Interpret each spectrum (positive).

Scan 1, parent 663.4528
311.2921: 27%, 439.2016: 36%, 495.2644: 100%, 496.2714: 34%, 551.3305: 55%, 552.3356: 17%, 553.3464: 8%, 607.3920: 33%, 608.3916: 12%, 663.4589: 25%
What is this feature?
Likely Tris(2,4-di-tert-butylphenyl)phosphate, CC(C)(C)c1ccc(OP(=O)(Oc2ccc(C(C)(C)C)cc2C(C)(C)C)Oc2ccc(C(C)(C)C)cc2C(C)(C)C)c(C(C)(C)C)c1 (C42H63O4P, [M+H]+). Class: Organic phosphoric acids and derivatives. Confidence 0.81. RT 11.4 min.
Peak formulas, by exact mass: 495.2644 C30H40O4P+; 551.3305 C34H48O4P+; 553.3464 C34H50O4P+; 607.3920 C38H56O4P+ (C4H8 lost); 663.4589 C42H64O4P+ precursor
Possible structures for C42H63O4P [M+H]+ (probability): Tris(2,4-di-tert-butylphenyl)phosphate, CC(C)(C)c1ccc(OP(=O)(Oc2ccc(C(C)(C)C)cc2C(C)(C)C)Oc2ccc(C(C)(C)C)cc2C(C)(C)C)c(C(C)(C)C)c1 (81%); something else (19%)

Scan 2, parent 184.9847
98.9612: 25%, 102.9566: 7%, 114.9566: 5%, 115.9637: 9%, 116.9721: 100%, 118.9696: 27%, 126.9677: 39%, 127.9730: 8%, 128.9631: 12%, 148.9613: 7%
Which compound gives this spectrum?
Likely inorganic or metal-containing ion. Confidence 0.80. RT 11.4 min.

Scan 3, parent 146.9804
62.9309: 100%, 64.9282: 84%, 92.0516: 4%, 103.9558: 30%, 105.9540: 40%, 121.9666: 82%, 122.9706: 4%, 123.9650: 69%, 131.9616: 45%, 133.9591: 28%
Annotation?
Likely inorganic or metal-containing ion. Confidence 0.80. RT 11.4 min.

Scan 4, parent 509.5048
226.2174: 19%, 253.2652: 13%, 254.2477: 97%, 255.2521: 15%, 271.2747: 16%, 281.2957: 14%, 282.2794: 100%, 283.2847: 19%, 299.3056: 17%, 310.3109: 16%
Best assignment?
Tentatively N-[2-(tetradecanoylamino)ethyl]hexadecanamide, CCCCCCCCCCCCCCCC(=O)NCCNC(=O)CCCCCCCCCCCCC or a related isomer (C32H64N2O2, [M+H]+). Class: Fatty Acyls. Confidence 0.50. RT 10.7 min.
Peak formulas, by exact mass: 226.2174 C14H28NO+; 254.2477 C16H32NO+; 271.2747 C16H35N2O+; 281.2957 C18H37N2+; 282.2794 C18H36NO+; 299.3056 C18H39N2O+; 310.3109 C20H40NO+
Possible structures for C32H64N2O2 [M+H]+ (probability): N-[2-(tetradecanoylamino)ethyl]hexadecanamide, CCCCCCCCCCCCCCCC(=O)NCCNC(=O)CCCCCCCCCCCCC (50%); something else (50%)

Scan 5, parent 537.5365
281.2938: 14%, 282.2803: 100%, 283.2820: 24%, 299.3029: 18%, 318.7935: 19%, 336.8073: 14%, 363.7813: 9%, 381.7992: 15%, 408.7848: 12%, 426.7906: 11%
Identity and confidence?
Tentatively N-[2-(hexadecanoylamino)ethyl]hexadecanamide, CCCCCCCCCCCCCCCC(=O)NCCNC(=O)CCCCCCCCCCCCCCC or a related isomer (C34H68N2O2, [M+H]+). RT 11.1 min.

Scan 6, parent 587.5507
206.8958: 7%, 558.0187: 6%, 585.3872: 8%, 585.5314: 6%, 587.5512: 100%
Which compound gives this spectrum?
Likely inorganic or metal-containing ion. This scan alone may not settle the call. Confidence 0.75. RT 11.2 min.

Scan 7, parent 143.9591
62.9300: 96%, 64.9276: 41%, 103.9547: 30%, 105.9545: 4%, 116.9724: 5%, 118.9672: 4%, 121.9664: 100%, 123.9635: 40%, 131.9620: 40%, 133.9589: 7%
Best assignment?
Likely inorganic or metal-containing ion. Confidence 0.80. RT 11.5 min.

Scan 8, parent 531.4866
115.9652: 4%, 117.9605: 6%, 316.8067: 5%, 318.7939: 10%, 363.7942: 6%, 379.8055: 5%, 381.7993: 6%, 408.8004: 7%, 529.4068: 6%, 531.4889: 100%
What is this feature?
The ion is C32H64N2NaO2+. This ion alone may not settle the call. RT 10.8 min.

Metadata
Source: Acinonyx jubatus
Acquired on: maXis
Preparation in this study: Fecal samples dried, extracted with cold 50% methanol, homogenized and centrifuged. UHPLC with a Kinetex C18 column, water/acetonitrile with 0.1% formic acid gradient, Bruker maXis Q-TOF, positive mode data-dependent MS/MS.
Run details: extract: 50% methanol; treatment: diet transition phase 2; material: feces; method: C18 UHPLC, maXis Q-TOF, positive mode
Title: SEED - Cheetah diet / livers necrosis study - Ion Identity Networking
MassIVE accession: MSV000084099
